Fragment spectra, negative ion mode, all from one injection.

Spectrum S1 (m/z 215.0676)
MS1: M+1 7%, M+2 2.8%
82.0290 27 C4H4NO- loss of C4H7NO4
84.0446 5 C4H6NO- loss of C4H5NO4
85.0396 11 C3H5N2O- loss of C5H6O4
86.0239 5 C3H4NO2- loss of C5H7NO3
98.0239 5 C4H4NO2- loss of C4H7NO3
100.9333 4
110.0235 5 C5H4NO2- loss of C3H7NO3
113.0349 5 C4H5N2O2- loss of C4H6O3
113.0712 5 C5H9N2O- loss of C3H2O4
114.9330 6
117.0183 9 C4H5O4- loss of C4H6N2O
126.0554 6 C6H8NO2- loss of C2H3NO3
127.0506 4 C5H7N2O2- loss of C3H4O3
128.0344 17 C5H6NO3- loss of C3H5NO2
141.0663 63 C6H9N2O2- loss of C2H2O3
153.0663 46 C7H9N2O2- loss of CH2O3
167.0456 4
171.0415 3
171.0769 22 C7H11N2O3- loss of CO2
185.0564 100 C7H9N2O4- loss of CH2O
197.0557 4 C8H9N2O4- loss of H2O
215.0665 62 C8H11N2O5- precursor
Annotation: [M-H]- of C8H12N2O5; probably O=C1CCC(C(=O)NC(CO)C(=O)O)N1 or a near isomer. Class: Carboxylic acids and derivatives. Estimated probability 0.72. Retention 60 s. Energy setting: 40.
Possible structures for C8H12N2O5 [M-H]- (probability): O=C1CCC(C(=O)NC(CO)C(=O)O)N1 (72%); something else (28%)

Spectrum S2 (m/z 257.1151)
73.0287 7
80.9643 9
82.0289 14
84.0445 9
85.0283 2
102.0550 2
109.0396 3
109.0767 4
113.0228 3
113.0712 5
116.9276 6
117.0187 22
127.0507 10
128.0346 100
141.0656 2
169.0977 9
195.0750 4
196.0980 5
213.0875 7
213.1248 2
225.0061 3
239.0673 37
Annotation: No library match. No formula scored well. Fragments with one fitting formula: 128.0346 C5H6NO3-, 113.0712 C5H9N2O-, 84.0445 C4H6NO-, 82.0289 C4H4NO-, 73.0287 C3H5O2-. The spectrum may be mixed. Retention 59 s. Energy setting: 40.

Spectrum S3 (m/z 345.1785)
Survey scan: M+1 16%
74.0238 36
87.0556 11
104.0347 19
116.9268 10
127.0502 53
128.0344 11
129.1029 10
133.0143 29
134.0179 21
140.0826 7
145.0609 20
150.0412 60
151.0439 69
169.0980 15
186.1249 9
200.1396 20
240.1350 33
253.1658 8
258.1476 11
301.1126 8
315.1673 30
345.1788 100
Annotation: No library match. No formula scored well. Neutral losses: CH2O to 315.1673. Fragments with one fitting formula: 128.0344 C5H6NO3-, 104.0347 C3H6NO3-, 87.0556 C3H7N2O-, 74.0238 C2H4NO2-. Commonly read as 74.0238 (glycinate), though other structures fit. Retention 59 s. Energy setting: 40.

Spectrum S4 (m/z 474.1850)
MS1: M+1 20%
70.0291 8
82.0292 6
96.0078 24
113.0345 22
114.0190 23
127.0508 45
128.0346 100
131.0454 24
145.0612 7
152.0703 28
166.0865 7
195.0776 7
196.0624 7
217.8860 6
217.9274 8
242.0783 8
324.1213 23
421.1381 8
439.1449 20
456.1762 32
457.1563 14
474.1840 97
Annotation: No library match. Formula candidates: C23H28N3O8- (97% of fragment height); C24H32N3O3S2- (97% of fragment height). Neutral losses: NH3 to 457.1563, H2O + NH3 to 439.1449. Fragments with one fitting formula: 128.0346 C5H6NO3-, 114.0190 C4H4NO3-, 82.0292 C4H4NO-, 70.0291 C3H4NO-. Retention 60 s. Energy setting: 40.

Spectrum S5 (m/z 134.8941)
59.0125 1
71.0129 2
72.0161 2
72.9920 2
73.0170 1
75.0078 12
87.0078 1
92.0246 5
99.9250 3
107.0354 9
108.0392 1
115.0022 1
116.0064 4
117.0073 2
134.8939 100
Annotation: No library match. No formula scored well. Retention 59 s. Energy setting: 40.

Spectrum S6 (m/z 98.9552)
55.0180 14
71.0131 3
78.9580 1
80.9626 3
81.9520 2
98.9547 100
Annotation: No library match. No formula scored well. The spectrum may be mixed. Retention 60 s. Energy setting: 40.

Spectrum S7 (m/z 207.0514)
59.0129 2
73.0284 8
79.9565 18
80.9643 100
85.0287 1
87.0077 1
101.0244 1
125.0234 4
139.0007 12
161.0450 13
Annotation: The ion is C7H11O7-. Much of the strong signal is not assigned to this ion. The spectrum may be mixed. Retention 60 s. Energy setting: 40.

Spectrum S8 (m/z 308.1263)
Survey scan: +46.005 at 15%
73.0396 22 C2H5N2O-
84.0442 19 C4H6NO-
87.0077 6 C3H3O3-
102.0551 3 C4H8NO2-
106.0413 6
107.0485 4 C7H7O-
117.0185 5 C4H5O4- loss of C10H13N3O
119.0494 10 C8H7O- loss of C6H11N3O4
127.0503 23 C5H7N2O2- loss of C9H11NO3
128.0342 44 C5H6NO3- loss of C9H12N2O2
134.0604 4 C8H8NO- loss of C6H10N2O4
140.0818 30 C6H10N3O- loss of C8H8O4
141.0663 4 C6H9N2O2- loss of C8H9NO3
145.0612 10 C5H9N2O3- loss of C9H9NO2
146.0443 8 C5H8NO4- loss of C9H10N2O
156.0770 4 C6H10N3O2- loss of C8H8O3
158.0919 6 C6H12N3O2- loss of C8H6O3
162.0556 5 C9H8NO2- loss of C5H10N2O3
184.0724 14
246.1241 4 C13H16N3O2- loss of CH2O3
290.1142 18 C14H16N3O4- loss of H2O
308.1246 100 C14H18N3O5- precursor
Annotation: [M-H]- of C14H19N3O5; a weak lead is tyrosylglutamine, NC(=O)CCC(NC(=O)C(N)Cc1ccc(O)cc1)C(=O)O or something close to it. Class: Carboxylic acids and derivatives. Estimated probability 0.64. Retention 58 s. Energy setting: 40.
Possible structures for C14H19N3O5 [M-H]- (probability): tyrosylglutamine, NC(=O)CCC(NC(=O)C(N)Cc1ccc(O)cc1)C(=O)O (64%); something else (36%)

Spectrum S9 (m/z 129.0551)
80.9641 7
83.0325 15
85.0287 100 C4H5O2- loss of C2H4O
101.0237 26 C4H5O3- loss of C2H4
Annotation: C6H9O3-; most likely C6H10O3 as [M-H]-. No structure assigned. Estimated probability 0.87. The spectrum may be mixed. Retention 59 s. Energy setting: 40.
Possible structures for C6H10O3 [M-H]- (probability): 4-methyl-2-oxopentanoic acid, CC(C)CC(=O)C(=O)O (25%); 4-hydroxy-2-methylidenepentanoic acid, C=C(CC(C)O)C(=O)O (13%); 2-Oxohexanoic acid, CCCCC(=O)C(=O)O (6%); 2-ethenoxybutanoic acid, C=COC(CC)C(=O)O (4%); something else (52%)

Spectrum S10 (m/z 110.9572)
64.9690 3 HO2S- loss of CH2S
67.0181 7
79.9566 1
95.9335 48
110.9571 100 CH3O2S2- precursor
Annotation: Tentatively (sulfanylsulfonyl)methane, CS(=O)(=O)S (CH4O2S2, [M-H]-). Class: Sulfonyls. Estimated probability 0.51. The spectrum may be mixed. Retention 59 s. Energy setting: 40.
Possible structures for CH4O2S2 [M-H]- (probability): (sulfanylsulfonyl)methane, CS(=O)(=O)S (51%); sulfinosulfanylmethane, CSS(=O)O (14%); something else (35%)

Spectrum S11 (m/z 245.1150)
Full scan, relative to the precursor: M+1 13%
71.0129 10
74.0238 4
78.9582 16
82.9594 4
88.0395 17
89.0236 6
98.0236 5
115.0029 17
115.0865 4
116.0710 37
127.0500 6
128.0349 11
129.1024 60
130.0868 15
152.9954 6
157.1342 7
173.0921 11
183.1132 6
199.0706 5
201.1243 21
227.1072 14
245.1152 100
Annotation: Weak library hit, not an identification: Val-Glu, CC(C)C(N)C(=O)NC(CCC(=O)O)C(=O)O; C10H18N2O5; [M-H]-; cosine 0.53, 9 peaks. Formula candidates: C10H17N2O5- (82% of fragment height). If right, neutral C10H18N2O5, [M-H]-. Assuming C10H17N2O5-: fragments: 201.1243 C9H17N2O3-, 199.0706 C8H11N2O4-, 183.1132 C9H15N2O2-, 173.0921 C7H13N2O3-, 157.1342 C8H17N2O-, 130.0868 C6H12NO2-, 129.1024 C6H13N2O-, 128.0349 C5H6NO3-, 127.0500 C5H7N2O2-, 116.0710 C5H10NO2-, 115.0865 C5H11N2O-, 115.0029 C4H3O4-, 98.0236 C4H4NO2-, 89.0236 C3H5O3-, 88.0395 C3H6NO2-, 74.0238 C2H4NO2-, 71.0129 C3H3O2-. Neutral losses: CO2 to 201.1243, C5H7NO3 to 116.0710. Retention 58 s. Energy setting: 40.

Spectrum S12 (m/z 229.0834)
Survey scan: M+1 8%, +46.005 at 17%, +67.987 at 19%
82.0290 27 C4H4NO- loss of C5H9NO4
84.0444 5 C4H6NO- loss of C5H7NO4
85.0397 14 C3H5N2O- loss of C6H8O4
98.0239 11 C4H4NO2- loss of C5H9NO3
99.0275 3
100.9353 4
101.9328 8
113.0348 10 C4H5N2O2- loss of C5H8O3
113.0714 5 C5H9N2O- loss of C4H4O4
115.9200 4
116.9198 6
124.0399 4 C6H6NO2- loss of C3H7NO3
126.0188 10 C5H4NO3- loss of C4H9NO2
127.0223 5
128.0348 8 C5H6NO3- loss of C4H7NO2
141.0662 70 C6H9N2O2- loss of C3H4O3
166.9616 4
167.0460 4 C7H7N2O3- loss of C2H6O2
182.9550 4
185.0564 100 C7H9N2O4- loss of C2H4O
210.9512 17
229.0819 32 C9H13N2O5- precursor
Annotation: [M-H]- of C9H14N2O5; a weak lead is CC(O)C(NC(=O)C1CCC(=O)N1)C(=O)O or something close to it. Class: Carboxylic acids and derivatives. Estimated probability 0.70. Retention 58 s. Energy setting: 40.
Possible structures for C9H14N2O5 [M-H]- (probability): CC(O)C(NC(=O)C1CCC(=O)N1)C(=O)O (70%); something else (30%)

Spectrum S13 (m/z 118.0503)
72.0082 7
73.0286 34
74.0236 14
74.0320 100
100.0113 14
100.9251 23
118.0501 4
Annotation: C4H8NO3-; most likely C4H9NO3 as [M-H]-. No structure assigned. The spectrum may be mixed. Retention 59 s. Energy setting: 40.

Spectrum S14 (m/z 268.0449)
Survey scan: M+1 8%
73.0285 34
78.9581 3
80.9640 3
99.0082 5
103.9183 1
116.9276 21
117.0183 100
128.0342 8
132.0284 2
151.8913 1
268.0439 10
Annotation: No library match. Formula candidates: C11H10NO7- (69% of fragment height). If right, neutral C11H11NO7, [M-H]-. Assuming C11H10NO7-: fragments: 128.0342 C5H6NO3-, 117.0183 C4H5O4-, 99.0082 C4H3O3-, 73.0285 C3H5O2-. Retention 58 s. Energy setting: 40.

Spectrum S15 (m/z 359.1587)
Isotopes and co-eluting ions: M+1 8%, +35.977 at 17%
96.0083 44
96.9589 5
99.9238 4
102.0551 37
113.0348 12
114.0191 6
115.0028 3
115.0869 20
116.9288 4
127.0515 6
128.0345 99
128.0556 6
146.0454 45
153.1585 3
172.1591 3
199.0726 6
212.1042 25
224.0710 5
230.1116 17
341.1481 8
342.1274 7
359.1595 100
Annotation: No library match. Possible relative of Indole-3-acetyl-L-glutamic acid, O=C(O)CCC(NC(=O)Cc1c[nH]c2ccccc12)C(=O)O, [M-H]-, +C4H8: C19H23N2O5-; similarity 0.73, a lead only. Formula candidates: C12H28N2O8P- (80% of fragment height); C15H19N8O3- (83% of fragment height). Fragments with one fitting formula: 128.0345 C5H6NO3-, 115.0869 C5H11N2O-, 114.0191 C4H4NO3-, 102.0551 C4H8NO2-, 96.0083 C4H2NO2-. Retention 60 s. Energy setting: 40.

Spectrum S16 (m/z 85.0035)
57.0336 1
57.9925 5 CNO2- loss of HCN
85.0033 100 C2HN2O2- precursor
Annotation: C2HN2O2-; most likely C2H2N2O2 as [M-H]-. No structure assigned. This scan alone may not settle the call. Estimated probability 0.92. Retention 59 s. Energy setting: 40.
Possible structures for C2H2N2O2 [M-H]- (probability): 1-cyano-N-hydroxyformamide, N#CC(=O)NO (13%); 1,2,4-oxadiazol-3-one, O=c1nco[nH]1 (6%); 1,2,5-oxadiazol-3-one, Oc1cnon1 (in silico) (3%); something else (78%)

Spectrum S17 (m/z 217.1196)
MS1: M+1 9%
58.0288 5 C2H4NO- loss of C7H13NO3
74.0238 27 C2H4NO2- loss of C7H13NO2
87.0555 16 C3H7N2O- loss of C6H10O3
88.0394 9 C3H6NO2- loss of C6H11NO2
96.9589 100
99.9250 8
100.9327 15
101.0708 5 C4H9N2O- loss of C5H8O3
115.9199 7
116.0708 32 C5H10NO2- loss of C4H7NO2
116.9276 77
129.1025 19 C6H13N2O- loss of C3H4O3
143.1182 24 C7H15N2O- loss of C2H2O3
154.9432 6
155.1183 25 C8H15N2O- loss of CH2O3
169.0977 10 C8H13N2O2- loss of CH4O2
173.0568 14
173.0928 55 C7H13N2O3- loss of C2H4O
187.0721 7 C7H11N2O4- loss of C2H6
187.1080 80 C8H15N2O3- loss of CH2O
198.9348 6
217.1195 85 C9H17N2O4- precursor
Annotation: The ion is C9H17N2O4-. Class: Carboxylic acids and derivatives. Estimated probability 1.00. Retention 58 s. Energy setting: 40.

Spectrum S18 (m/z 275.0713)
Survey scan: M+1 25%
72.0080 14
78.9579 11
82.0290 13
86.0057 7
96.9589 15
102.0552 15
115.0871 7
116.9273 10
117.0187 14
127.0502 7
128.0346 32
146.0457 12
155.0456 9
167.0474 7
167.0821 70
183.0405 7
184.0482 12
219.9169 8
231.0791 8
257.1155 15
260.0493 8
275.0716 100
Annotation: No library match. Formula candidates: C10H15N2O5S- (78% of fragment height). Neutral losses: CO2 to 231.0791. Fragments with one fitting formula: 128.0346 C5H6NO3-, 115.0871 C5H11N2O-, 102.0552 C4H8NO2-, 82.0290 C4H4NO-, 72.0080 C2H2NO2-. Retention 59 s. Energy setting: 40.

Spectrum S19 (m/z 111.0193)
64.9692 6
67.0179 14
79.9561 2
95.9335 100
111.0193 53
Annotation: Reads as inorganic or metal-containing ion. Estimated probability 0.80. The spectrum may be mixed. Retention 58 s. Energy setting: 40.

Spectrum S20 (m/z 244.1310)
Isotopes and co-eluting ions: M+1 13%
58.0287 8 C2H4NO- loss of C8H14N2O3
70.0289 15 C3H4NO- loss of C7H14N2O3
71.0126 8 C3H3O2- loss of C7H15N3O2
74.0241 12 C2H4NO2- loss of C8H14N2O2
80.9638 10
82.0286 7 C4H4NO- loss of C6H14N2O3
88.0390 12 C3H6NO2- loss of C7H12N2O2
96.0083 19 C4H2NO2- loss of C6H16N2O2
99.9245 12
114.0184 29 C4H4NO3- loss of C6H14N2O
115.0025 9 C4H3O4- loss of C6H15N3
116.0704 8 C5H10NO2- loss of C5H8N2O2
117.0181 7 C4H5O4- loss of C6H13N3
127.0503 22 C5H7N2O2- loss of C5H11NO2
128.0340 18 C5H6NO3- loss of C5H12N2O
128.0534 25
129.0374 10
129.1026 52 C6H13N2O- loss of C4H5NO3
200.0735 9
200.1389 9 C9H18N3O2- loss of CO2
226.1193 60 C10H16N3O3- loss of H2O
244.1298 100 C10H18N3O4- precursor
Annotation: C10H18N3O4-; most likely C10H19N3O4 as [M-H]-. No structure assigned. Class: Carboxylic acids and derivatives. This scan alone may not settle the call. Estimated probability 0.90. Retention 60 s. Energy setting: 40.
Possible structures for C10H19N3O4 [M-H]- (probability): leucylasparagine, CC(C)CC(N)C(=O)NC(CC(N)=O)C(=O)O (23%); Ile-Asn, CCC(C)C(N)C(=O)NC(CC(N)=O)C(=O)O (15%); something else (62%)

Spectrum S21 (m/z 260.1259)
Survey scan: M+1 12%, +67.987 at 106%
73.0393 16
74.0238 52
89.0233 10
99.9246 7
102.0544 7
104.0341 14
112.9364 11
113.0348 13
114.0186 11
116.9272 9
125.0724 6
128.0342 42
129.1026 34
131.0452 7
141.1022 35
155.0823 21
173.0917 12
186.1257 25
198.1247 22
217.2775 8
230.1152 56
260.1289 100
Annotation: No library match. No formula scored well. Neutral losses: CH2O to 230.1152, C2H2O3 to 186.1257. Fragments with one fitting formula: 128.0342 C5H6NO3-, 114.0186 C4H4NO3-, 104.0341 C3H6NO3-, 102.0544 C4H8NO2-, 89.0233 C3H5O3-, 74.0238 C2H4NO2-, 73.0393 C2H5N2O-. Commonly read as 89.0233 (lactate), 74.0238 (glycinate), though other structures fit. Retention 59 s. Energy setting: 40.

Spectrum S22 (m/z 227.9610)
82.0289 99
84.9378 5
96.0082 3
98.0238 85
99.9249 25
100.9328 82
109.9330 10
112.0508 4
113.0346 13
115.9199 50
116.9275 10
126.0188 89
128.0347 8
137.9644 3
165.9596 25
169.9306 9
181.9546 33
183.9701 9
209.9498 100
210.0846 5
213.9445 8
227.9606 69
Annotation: Reads as inorganic or metal-containing ion. Estimated probability 0.80. Retention 58 s. Energy setting: 40.
